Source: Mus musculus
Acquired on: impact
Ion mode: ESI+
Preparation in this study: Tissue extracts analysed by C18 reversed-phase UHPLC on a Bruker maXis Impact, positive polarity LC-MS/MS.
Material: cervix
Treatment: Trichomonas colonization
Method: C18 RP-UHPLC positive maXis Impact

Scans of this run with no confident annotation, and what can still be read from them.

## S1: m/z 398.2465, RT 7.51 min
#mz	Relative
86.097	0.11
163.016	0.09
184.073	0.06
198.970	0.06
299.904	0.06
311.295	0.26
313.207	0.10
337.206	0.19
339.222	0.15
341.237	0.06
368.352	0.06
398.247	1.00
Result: The ion is C26H33NNaO+. This ion alone may not settle the call.

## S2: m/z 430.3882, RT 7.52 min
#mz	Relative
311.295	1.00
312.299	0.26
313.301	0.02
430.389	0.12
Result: Tentatively bis(2-hydroxyethyl)-methyl-(2-octadecanoyloxyethyl)azanium, CCCCCCCCCCCCCCCCCC(=O)OCC[N+](C)(CCO)CCO or a related isomer (C25H52NO4, [M]+).
Candidates, with the chance of each: bis(2-hydroxyethyl)-methyl-(2-octadecanoyloxyethyl)azanium, CCCCCCCCCCCCCCCCCC(=O)OCC[N+](C)(CCO)CCO as [M]+, p=62%; 2-(2-prop-2-enoxyethoxy)ethyl octadecanoate, C=CCOCCOCCOC(=O)CCCCCCCCCCCCCCCCC as [M+NH4]+, p=4%; 2-[2-[2-(methylamino)ethoxy]ethoxy]ethyl octadecanoate, CCCCCCCCCCCCCCCCCC(=O)OCCOCCOCCNC as [M+H]+, p=3%; not listed, p=31%
Annotated peaks: 311.295: C20H39O2+; 430.389: C25H52NO4+ precursor

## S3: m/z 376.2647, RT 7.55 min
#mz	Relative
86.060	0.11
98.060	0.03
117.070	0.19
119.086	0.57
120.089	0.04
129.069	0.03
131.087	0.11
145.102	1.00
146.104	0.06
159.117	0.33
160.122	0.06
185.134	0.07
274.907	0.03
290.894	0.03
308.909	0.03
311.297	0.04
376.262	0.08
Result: C26H34NO+; most likely C26H33NO as [M+H]+. No structure assigned.
Annotated peaks: 86.060: C4H8NO+; 117.070: C9H9+; 119.086: C9H11+; 131.087: C10H11+; 145.102: C11H13+; 159.117: C12H15+; 185.134: C14H17+; 376.262: C26H34NO+ precursor

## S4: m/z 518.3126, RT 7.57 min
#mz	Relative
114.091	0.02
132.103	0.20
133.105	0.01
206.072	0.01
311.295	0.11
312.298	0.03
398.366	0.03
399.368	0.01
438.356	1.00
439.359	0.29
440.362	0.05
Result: C24H49NNaO7S+; most likely C24H49NO7S as [M+Na]+. No structure assigned.
Candidates for C24H49NO7S [M+Na]+, with the chance of each: CCCCCCCCCCCCCCCCCC(=O)OCCN(CCO)CCOS(=O)(=O)O (in silico), p=21%; not listed, p=79%
Annotated peaks: 132.103: C6H14NO2+; 311.295: C20H39O2+; 438.356: C24H49NNaO4+ (SO3 lost)

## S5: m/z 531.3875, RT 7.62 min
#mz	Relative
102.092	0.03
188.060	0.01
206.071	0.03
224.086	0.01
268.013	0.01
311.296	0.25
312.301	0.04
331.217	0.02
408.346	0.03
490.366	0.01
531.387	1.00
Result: Best ion formula, uncertain: C27H56NaO8+. Likely class: Organooxygen compounds. This ion alone may not settle the call.
Annotated peaks: 311.296: C20H39O2+; 531.387: C27H56NaO8+ precursor

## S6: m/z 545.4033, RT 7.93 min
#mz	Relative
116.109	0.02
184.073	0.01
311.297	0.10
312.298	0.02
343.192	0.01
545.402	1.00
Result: Tentatively CCCCCCCCCCCCCCOCCOCCOCCOCCOCCOCCOCCO or a related isomer (C28H58O8, [M+Na]+). This ion alone may not settle the call.
Annotated peaks: 311.297: C20H39O2+; 545.402: C28H58NaO8+ precursor

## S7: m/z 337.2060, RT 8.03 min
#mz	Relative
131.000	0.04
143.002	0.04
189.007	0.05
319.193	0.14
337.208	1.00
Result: C19H30ClN2O+; most likely C19H29ClN2O as [M+H]+. No structure assigned. This scan alone may not settle the call.
Candidates for C19H29ClN2O [M+H]+, with the chance of each: CN1CCN(CC(c2cccc(Cl)c2)C2(O)CCCCC2)CC1, p=37%; not listed, p=63%
Annotated peaks: 131.000: C4H4ClN2O+; 143.002: C5H4ClN2O+; 319.193: C19H28ClN2+ (H2O lost); 337.208: C19H30ClN2O+ precursor

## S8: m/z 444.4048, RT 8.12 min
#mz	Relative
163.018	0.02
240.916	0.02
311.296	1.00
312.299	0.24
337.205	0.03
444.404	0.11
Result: Best ion formula, uncertain: C26H54NO4+.
Annotated peaks: 311.296: C20H39O2+; 444.404: C26H54NO4+ precursor

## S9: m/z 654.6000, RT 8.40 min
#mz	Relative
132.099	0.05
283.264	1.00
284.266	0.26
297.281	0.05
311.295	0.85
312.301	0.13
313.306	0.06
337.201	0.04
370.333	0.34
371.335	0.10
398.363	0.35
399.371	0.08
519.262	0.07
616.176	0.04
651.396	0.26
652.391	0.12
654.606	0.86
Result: Best ion formula, uncertain: C40H80NO5+. This scan alone may not settle the call.
Candidates for C40H79NO5 [M+H]+, with the chance of each: CCCCCCCCCCCCCCCCCC(=O)OCCN(CCO)CCOC(=O)CCCCCCCCCCCCCCC (in silico), p=12%; not listed, p=88%
Annotated peaks: 283.264: C18H35O2+; 297.281: C19H37O2+; 311.295: C20H39O2+; 370.333: C22H44NO3+; 398.363: C24H48NO3+; 654.606: C40H80NO5+ precursor

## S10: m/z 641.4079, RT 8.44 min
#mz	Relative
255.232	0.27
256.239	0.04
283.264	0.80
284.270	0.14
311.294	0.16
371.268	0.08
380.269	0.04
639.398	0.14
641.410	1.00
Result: Best ion formula, uncertain: C36H58NaO8+. This scan alone may not settle the call.
Annotated peaks: 255.232: C16H31O2+; 283.264: C18H35O2+; 311.294: C20H39O2+; 641.410: C36H58NaO8+ precursor

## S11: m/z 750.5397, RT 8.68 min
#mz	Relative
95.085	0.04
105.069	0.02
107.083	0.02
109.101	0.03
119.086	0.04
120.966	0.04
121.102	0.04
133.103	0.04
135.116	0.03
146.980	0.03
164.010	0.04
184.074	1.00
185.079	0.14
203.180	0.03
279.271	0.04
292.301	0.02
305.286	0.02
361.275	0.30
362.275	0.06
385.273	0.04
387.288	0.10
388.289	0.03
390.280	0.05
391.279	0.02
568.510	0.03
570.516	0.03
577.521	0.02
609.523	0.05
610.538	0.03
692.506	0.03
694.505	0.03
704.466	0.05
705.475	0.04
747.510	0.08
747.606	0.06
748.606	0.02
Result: Best ion formula, uncertain: C43H77NO7P+. This scan alone may not settle the call.
Annotated peaks: 95.085: C7H11+; 184.074: C5H15NO4P+; 361.275: C23H37O3+; 387.288: C25H39O3+

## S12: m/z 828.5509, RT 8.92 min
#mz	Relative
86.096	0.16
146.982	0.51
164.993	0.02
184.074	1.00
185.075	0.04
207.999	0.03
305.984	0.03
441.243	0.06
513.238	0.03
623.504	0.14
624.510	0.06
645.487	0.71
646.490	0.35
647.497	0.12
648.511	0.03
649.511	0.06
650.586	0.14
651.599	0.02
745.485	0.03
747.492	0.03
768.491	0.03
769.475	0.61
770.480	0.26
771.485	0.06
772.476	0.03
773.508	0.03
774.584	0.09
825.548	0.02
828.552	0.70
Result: Best ion formula, uncertain: C46H80NNaO8P+. Likely class: Glycerophospholipids.
Annotated peaks: 86.096: C5H12N+; 146.982: C2H5NaO4P+; 769.475: C43H71NaO8P+ (C3H9N lost); 828.552: C46H80NNaO8P+ precursor

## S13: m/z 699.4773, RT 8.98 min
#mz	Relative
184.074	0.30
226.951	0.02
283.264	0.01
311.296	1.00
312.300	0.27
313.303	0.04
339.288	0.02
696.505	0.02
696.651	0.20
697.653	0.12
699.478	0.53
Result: Best ion formula, uncertain: C37H68N2O8P+.
Annotated peaks: 184.074: C5H15NO4P+; 311.296: C20H39O2+; 699.478: C37H68N2O8P+ precursor

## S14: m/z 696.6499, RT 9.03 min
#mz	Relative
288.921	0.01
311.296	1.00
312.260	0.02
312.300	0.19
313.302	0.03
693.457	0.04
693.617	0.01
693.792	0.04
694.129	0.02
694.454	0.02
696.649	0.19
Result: Best ion formula, uncertain: C43H86NO5+.
Candidates for C43H86NO5 [M]+, with the chance of each: 2-hydroxyethyl-methyl-bis(2-octadecanoyloxyethyl)azanium, CCCCCCCCCCCCCCCCCC(=O)OCC[N+](C)(CCO)CCOC(=O)CCCCCCCCCCCCCCCCC, p=48%; not listed, p=52%
Annotated peaks: 311.296: C20H39O2+; 696.649: C43H86NO5+ precursor

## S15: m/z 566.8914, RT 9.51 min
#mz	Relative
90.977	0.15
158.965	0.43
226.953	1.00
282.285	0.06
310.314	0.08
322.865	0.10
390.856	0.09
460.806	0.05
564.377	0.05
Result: Likely inorganic or metal-containing ion.

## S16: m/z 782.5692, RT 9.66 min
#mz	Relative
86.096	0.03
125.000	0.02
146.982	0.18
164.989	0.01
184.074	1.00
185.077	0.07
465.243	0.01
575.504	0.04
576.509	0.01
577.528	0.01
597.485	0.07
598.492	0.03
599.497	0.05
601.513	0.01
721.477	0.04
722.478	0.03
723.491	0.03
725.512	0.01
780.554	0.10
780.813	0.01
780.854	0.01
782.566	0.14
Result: Best ion formula, uncertain: C44H81NO8P+. Likely class: Glycerophospholipids.
Annotated peaks: 184.074: C5H15NO4P+; 782.566: C44H81NO8P+ precursor
